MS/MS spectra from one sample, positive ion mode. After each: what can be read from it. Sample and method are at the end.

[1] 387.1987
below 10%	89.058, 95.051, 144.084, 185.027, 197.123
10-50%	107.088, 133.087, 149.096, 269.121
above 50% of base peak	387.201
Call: The ion is C17H32NaO8+. This ion alone may not settle the call. Observed at 2.7 min.

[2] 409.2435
below 10%	97.101 [C7H13+], 125.095 [C8H13O+], 133.088, 259.150, 303.179 [C15H27O6+], 347.213
10-50%	216.130, 391.234 [C19H35O8+ (loss of H2O)]
above 50% of base peak	215.128 [C11H19O4+]
Call: C19H37O9+; most likely C19H36O9 as [M+H]+. No structure assigned. Observed at 2.8 min.
Chance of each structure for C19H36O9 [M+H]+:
- O=C(O)CCCCCCCC(=O)OCCOCCOCCOCCOCCO (in silico) 20%
- not listed 80%

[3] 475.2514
below 10%	80.054, 87.042, 102.067, 124.081, 146.093, 155.100, 177.113 [C8H17O4+]
10-50%	89.059 [C4H9O2+], 133.086 [C6H13O3+]
above 50% of base peak	475.252 [precursor]
Call: C21H40NaO10+; most likely C21H40O10 as [M+Na]+. No structure assigned. This ion alone may not settle the call. Observed at 2.8 min.

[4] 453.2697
below 10%	177.111 [C8H17O4+]
10-50%	80.055, 87.044 [C4H7O2+], 89.059 [C4H9O2+], 133.085 [C6H13O3+], 259.157, 271.134, 303.182, 435.261 [C21H39O9+ (loss of H2O)]
above 50% of base peak	215.128 [C11H19O4+]
Call: C21H41O10+; most likely C21H40O10 as [M+H]+. No structure assigned. Observed at 2.8 min.
Chance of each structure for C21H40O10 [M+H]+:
- O=C(O)CCCCCCCC(=O)OCCOCCOCCOCCOCCOCCO (in silico) 20%
- not listed 80%

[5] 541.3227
below 10%	125.096 [C8H13O+], 177.115, 347.204 [C17H31O7+]
10-50%	89.059, 133.086 [C6H13O3+], 216.133, 259.155 [C13H23O5+], 303.183, 523.312 [C25H47O11+ (loss of H2O)]
above 50% of base peak	215.129 [C11H19O4+]
Call: Ion formula probably C25H49O12+. Observed at 2.8 min.
Chance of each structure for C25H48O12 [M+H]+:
- O=C(O)CCCCCCCC(=O)OCCOCCOCCOCCOCCOCCOCCOCCO (in silico) 17%
- not listed 83%

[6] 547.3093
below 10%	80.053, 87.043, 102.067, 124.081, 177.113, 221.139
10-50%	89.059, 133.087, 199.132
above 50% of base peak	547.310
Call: Fragments with one fitting formula: 133.087 C6H13O3+, 89.059 C4H9O2+, 87.043 C4H7O2+. Formula: undetermined. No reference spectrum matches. Observed at 2.9 min.

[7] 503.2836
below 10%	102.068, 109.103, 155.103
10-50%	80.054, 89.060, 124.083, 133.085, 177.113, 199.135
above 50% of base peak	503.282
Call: Fragments with one fitting formula: 89.060 C4H9O2+. Formula: undetermined. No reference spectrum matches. Observed at 2.9 min.

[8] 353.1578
below 10%	107.085 [C8H11+], 115.054 [C9H7+], 151.112 [C10H15O+], 175.112 [C12H15O+], 211.133 [C12H19O3+]
10-50%	143.107 [C8H15O2+], 233.114 [C12H18NaO3+], 235.132, 293.138 [C16H21O5+ (loss of H5NaO2)]
above 50% of base peak	353.158 [precursor]
Call: Ion formula probably C16H26NaO7+. This scan alone may not settle the call. Observed at 2.9 min.

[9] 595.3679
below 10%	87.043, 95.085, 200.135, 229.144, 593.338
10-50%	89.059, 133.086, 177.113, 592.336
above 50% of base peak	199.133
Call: Fragments with one fitting formula: 133.086 C6H13O3+, 89.059 C4H9O2+, 87.043 C4H7O2+. Formula: undetermined. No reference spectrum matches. Observed at 2.9 min.

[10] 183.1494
below 10%	100.077, 110.100, 147.121, 153.049
10-50%	85.063, 113.966, 131.975, 157.146, 183.146
above 50% of base peak	156.138 [C9H18NO+ (loss of HCN)]
Call: C10H19N2O+; most likely C10H18N2O as [M+H]+. No structure assigned. This scan alone may not settle the call. Observed at 3.0 min.

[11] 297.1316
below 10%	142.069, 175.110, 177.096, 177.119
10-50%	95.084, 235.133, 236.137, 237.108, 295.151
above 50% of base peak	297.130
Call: The ion is C13H22NaO6+. This scan alone may not settle the call. Observed at 3.0 min.

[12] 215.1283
below 10%	97.100, 151.145, 154.146, 173.121, 197.134, 198.181
10-50%	96.088, 155.105
above 50% of base peak	95.085 [C7H11+]
Call: C11H19O4+; most likely C11H18O4 as [M+H]+. No structure assigned. This scan alone may not settle the call. Observed at 3.0 min.

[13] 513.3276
below 10%	124.080, 144.109, 511.220
10-50%	89.059 [C4H9O2+], 133.085 [C6H13O3+]
above 50% of base peak	143.107 [C8H15O2+]
Call: Tentatively CCCCCC(=O)OCCOCCOCCOCCOCCOCCOCCOCCOCCO (C24H48O11, [M+H]+). Observed at 3.0 min.
Chance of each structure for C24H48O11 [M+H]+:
- CCCCCC(=O)OCCOCCOCCOCCOCCOCCOCCOCCOCCO 56%
- not listed 44%

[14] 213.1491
below 10%	96.089, 97.064 [C6H9O+], 99.082, 154.128
10-50%	93.068, 107.086 [C8H11+], 109.099, 135.116 [C10H15+ (loss of C2H6O3)]
above 50% of base peak	95.085 [C7H11+], 153.128 [C10H17O+ (loss of C2H4O2)]
Call: The ion is C12H21O3+. This scan alone may not settle the call. Observed at 3.0 min.

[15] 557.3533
below 10%	87.043, 102.067, 144.110, 168.106, 177.113 [C8H17O4+], 187.133 [C10H19O3+], 275.182
10-50%	89.059 [C4H9O2+], 133.085 [C6H13O3+]
above 50% of base peak	143.107 [C8H15O2+]
Call: Likely CCCCCC(=O)OCCOCCOCCOCCOCCOCCOCCOCCOCCOCCO (C26H52O12, [M+H]+). Class: Fatty Acyls. Observed at 3.0 min.
Chance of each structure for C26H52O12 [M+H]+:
- CCCCCC(=O)OCCOCCOCCOCCOCCOCCOCCOCCOCCOCCO 72%
- not listed 28%

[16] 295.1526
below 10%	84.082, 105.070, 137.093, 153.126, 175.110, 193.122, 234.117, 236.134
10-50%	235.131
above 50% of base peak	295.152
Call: Mass differences fit C2H4O2 to 235.131. Fragments with one fitting formula: 105.070 C8H9+. Formula: undetermined. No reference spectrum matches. Observed at 3.0 min.

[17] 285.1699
10-50%	79.055 [C6H7+], 81.070 [C6H9+], 93.071, 109.064 [C7H9O+], 123.079, 147.117 [C11H15+], 148.125 [C11H16+•]
above 50% of base peak	107.085 [C8H11+], 165.128 [C11H17O+], 225.150 [C13H21O3+ (loss of C2H4O2)]
Call: C15H25O5+; most likely C15H24O5 as [M+H]+. No structure assigned. Observed at 3.0 min.
Chance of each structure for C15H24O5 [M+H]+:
- C=CCC1OC(COC(C)=O)C(OC(C)=O)C(C)C1C 5%
- C=CCC1OC(COC(C)=O)C(C)C(C)C1OC(C)=O 5%
- CC(=O)OCCC12OC1(C)CC(OC(C)=O)CC2(C)C 4%
- not listed 86%

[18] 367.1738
below 10%	107.083, 308.152
10-50%	109.065 [C7H9O+], 121.103, 133.086 [C6H13O3+], 143.106 [C8H15O2+], 147.118, 185.026, 307.151 [C15H24NaO5+ (loss of C2H4O2)]
above 50% of base peak	367.172 [precursor]
Call: Ion formula probably C17H28NaO7+. This scan alone may not settle the call. Observed at 3.0 min.

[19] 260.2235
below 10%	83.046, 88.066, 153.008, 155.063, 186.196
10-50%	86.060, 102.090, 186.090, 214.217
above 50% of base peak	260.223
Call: Ion formula probably C14H30NO3+. This scan alone may not settle the call. Observed at 3.1 min.

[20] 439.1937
below 10%	95.049 [C6H7O+], 105.070 [C8H9+], 297.170 [C16H25O5+], 319.154 [C18H23O5+], 377.163, 380.179 [C18H29NaO7+•], 437.183, 437.232
10-50%	379.172 [C18H28NaO7+ (loss of C2H4O2)]
above 50% of base peak	439.193 [precursor]
Call: Ion formula probably C20H32NaO9+. Observed at 3.1 min.

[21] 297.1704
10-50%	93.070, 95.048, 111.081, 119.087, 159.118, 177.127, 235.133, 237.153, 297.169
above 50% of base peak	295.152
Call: Ion formula probably C16H25O5+. This scan alone may not settle the call. Observed at 3.1 min.

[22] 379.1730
below 10%	87.045, 119.087, 121.102 [C9H13+], 139.151, 237.152, 321.170 [C18H25O5+ (loss of H3NaO2)]
10-50%	159.122, 320.155
above 50% of base peak	319.152 [C16H24NaO5+ (loss of C2H4O2)], 379.174 [precursor]
Call: Ion formula probably C18H28NaO7+. Observed at 3.1 min.

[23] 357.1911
10-50%	93.070 [C7H9+], 105.070 [C8H9+], 117.069 [C9H9+], 133.102 [C10H13+], 159.117 [C12H15+], 237.153, 355.175
above 50% of base peak	95.049 [C6H7O+], 119.085 [C9H11+], 177.128 [C12H17O+]
Call: C18H29O7+; most likely C18H28O7 as [M+H]+. No structure assigned. Observed at 3.1 min.

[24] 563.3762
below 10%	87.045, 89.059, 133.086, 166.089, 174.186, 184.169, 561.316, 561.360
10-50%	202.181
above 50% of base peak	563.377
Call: Ion formula probably C27H56NaO10+. This ion alone may not settle the call. Observed at 3.1 min.

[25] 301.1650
below 10%	105.044, 133.105, 162.136, 179.141, 239.164 [C14H23O3+ (loss of CH2O3)]
10-50%	79.053 [C6H7+], 93.070 [C7H9+], 122.105, 161.133 [C12H17+]
above 50% of base peak	121.101 [C9H13+]
Call: C15H25O6+; most likely C15H24O6 as [M+H]+. No structure assigned. Observed at 3.1 min.

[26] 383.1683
below 10%	79.054 [C6H7+], 161.133 [C12H17+], 263.127, 322.167, 324.151
10-50%	121.101 [C9H13+], 321.166 [C16H26NaO5+ (loss of CH2O3)], 323.147 [C15H24NaO6+ (loss of C2H4O2)]
above 50% of base peak	381.188, 383.168 [precursor]
Call: C17H28NaO8+; most likely C17H28O8 as [M+Na]+. No structure assigned. Class: Carboxylic acids and derivatives. Observed at 3.1 min.
Chance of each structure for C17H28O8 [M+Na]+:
- 4,6,8-triacetyloxynonan-2-yl acetate, CC(=O)OC(C)CC(CC(CC(C)OC(C)=O)OC(C)=O)OC(C)=O 25%
- [5-acetyloxy-3,3-bis(2-acetyloxyethyl)pentyl] acetate, CC(=O)OCCC(CCOC(C)=O)(CCOC(C)=O)CCOC(C)=O 23%
- [(2R,3R,4R,5S)-3,4,5-triacetyloxynonan-2-yl] acetate, CCCCC(OC(C)=O)C(OC(C)=O)C(OC(C)=O)C(C)OC(C)=O 8%
- not listed 44%

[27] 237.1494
10-50%	101.059 [C5H9O2+], 105.038, 105.069 [C8H9+], 129.067, 135.114, 159.117 [C12H15+ (loss of C2H6O3)], 165.127 [C11H17O+ (loss of C3H4O2)], 179.107 [C11H15O2+ (loss of C3H6O)]
above 50% of base peak	177.128 [C12H17O+ (loss of C2H4O2)], 237.147 [precursor]
Call: Ion formula probably C14H21O3+. Observed at 3.1 min.

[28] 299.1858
10-50%	79.053 [C6H7+], 87.043, 95.084, 105.069 [C8H9+], 123.081 [C8H11O+], 179.144 [C12H19O+], 256.194
above 50% of base peak	93.069 [C7H9+], 121.101 [C9H13+], 161.130
Call: C16H27O5+; most likely C16H26O5 as [M+H]+. No structure assigned. Observed at 3.2 min.

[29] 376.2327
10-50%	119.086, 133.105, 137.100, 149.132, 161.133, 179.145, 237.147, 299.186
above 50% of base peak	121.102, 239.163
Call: The ion is C18H34NO7+. This scan alone may not settle the call. Observed at 3.2 min.

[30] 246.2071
below 10%	115.074, 116.062, 124.084, 156.178, 219.216, 227.222
10-50%	185.175, 218.212 [C12H28NO2+ (loss of CO)]
above 50% of base peak	184.170 [C11H22NO+ (loss of C2H6O2)]
Call: C13H28NO3+; most likely C13H27NO3 as [M+H]+. No structure assigned. This scan alone may not settle the call. Observed at 3.2 min.

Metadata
Instrument: maXis
Run type: blank
Method: RP C18 LC-MS/MS positive, maXis qTOF
Data set: AMG 500 antibiotics 09222016
MassIVE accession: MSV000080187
